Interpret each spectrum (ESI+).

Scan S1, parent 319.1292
- 40-100%: 273.123 [C15H17N2O3+ loss of CH2O2], 271.108 [C15H15N2O3+ loss of CH4O2], 301.118 [C16H17N2O4+ loss of H2O], 229.097 [C13H13N2O2+ loss of C3H6O3]
- 10-40%: 243.112 [C14H15N2O2+ loss of C2H4O3], 319.128 [C16H19N2O5+ (precursor)], 274.128, 255.112 [C15H15N2O2+ loss of CH2O2 + H2O], 272.112
Best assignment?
C16H19N2O5+; most likely C16H18N2O5 as [M+H]+. No structure assigned. Retention time: 2.7 min.

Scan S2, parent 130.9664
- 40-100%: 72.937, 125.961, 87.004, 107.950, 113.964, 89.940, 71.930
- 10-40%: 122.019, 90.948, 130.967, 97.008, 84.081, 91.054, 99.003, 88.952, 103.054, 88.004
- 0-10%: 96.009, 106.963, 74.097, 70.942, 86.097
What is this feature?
Probably not a sample metabolite as such: iron adduct ion, FeC2H5NO2+. Retention time: 2.8 min.

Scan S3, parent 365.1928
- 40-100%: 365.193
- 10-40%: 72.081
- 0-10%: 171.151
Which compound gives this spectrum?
Ion formula probably C18H30NaO6+. A better scan would help confirm this. Retention time: 2.8 min.

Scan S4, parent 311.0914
- 40-100%: 311.091 [C18H15O5+ (precursor)], 265.086 [C17H13O3+ loss of CH2O2]
- 10-40%: 237.091 [C16H13O2+ loss of C2H2O3]
- 0-10%: 223.075 [C15H11O2+ loss of C3H4O3], 293.080 [C18H13O4+ loss of H2O], 123.042, 211.144, 266.090, 186.123, 292.157, 179.070 [C10H11O3+ loss of C8H4O2], 153.115, 99.044 [C5H7O2+], 180.865, 201.240, 166.881, 54.938, 73.966
Best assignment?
Ion formula C18H15O5+; adduct and structure open. A better scan would help confirm this. Retention time: 2.8 min.

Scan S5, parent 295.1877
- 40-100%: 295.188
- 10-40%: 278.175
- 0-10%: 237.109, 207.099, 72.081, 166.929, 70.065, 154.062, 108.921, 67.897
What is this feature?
By mass alone: 72.081 C4H10N+, 70.065 C4H8N+. Formula: undetermined. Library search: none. Retention time: 2.8 min.

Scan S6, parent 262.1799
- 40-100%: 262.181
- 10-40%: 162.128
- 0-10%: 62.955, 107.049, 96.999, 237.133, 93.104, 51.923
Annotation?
Ion formula C16H24NO2+; adduct and structure open. Retention time: 2.8 min.

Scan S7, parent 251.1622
- 40-100%: 251.162 [C13H24NaO3+ (precursor)]
- 0-10%: 193.084 [C9H14NaO3+ loss of C4H10], 150.128, 101.060 [C5H9O2+ loss of C8H15NaO], 81.070 [C6H9+ loss of C7H15NaO3], 171.201, 107.067, 149.096 [C10H13O+ loss of C3H11NaO2], 55.055 [C4H7+ loss of C9H17NaO3], 89.860
Annotation?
Ion formula probably C13H24NaO3+. A better scan would help confirm this. Retention time: 2.8 min.
Possible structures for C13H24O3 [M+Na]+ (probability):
  menthyl lactate, CC1CCC(C(C)C)C(OC(=O)C(C)O)C1 0.21
  something else 0.79

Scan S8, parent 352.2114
- 40-100%: 352.212 [C19H30NO5+ (precursor)]
- 10-40%: 234.149 [C14H20NO2+ loss of C5H10O3], 84.081 [C5H10N+], 216.138 [C14H18NO+ loss of C5H12O4], 289.192, 101.060 [C5H9O2+]
- 0-10%: 117.069 [C9H9+], 161.944, 174.924, 153.907, 181.017, 84.873, 210.775, 51.925
Which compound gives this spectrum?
Ion formula probably C19H30NO5+. Retention time: 2.8 min.
Possible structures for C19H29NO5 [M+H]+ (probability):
  CC12CCC3OC3(C)C(O)CC3C(CN4CCCC4)C(=O)OC3C1O2 0.10
  something else 0.90

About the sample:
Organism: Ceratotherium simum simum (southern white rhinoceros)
Acquired on: Q Exactive
Health: healthy
Sex: female
Method: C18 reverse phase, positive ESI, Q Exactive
Material: feces
Extract: methanol-water (1:1)
Latitude and longitude as deposited: 32.88 N, 117.23 W
Setting: zoo
Data set: SD Zoo - Rhino fecal samples 2019
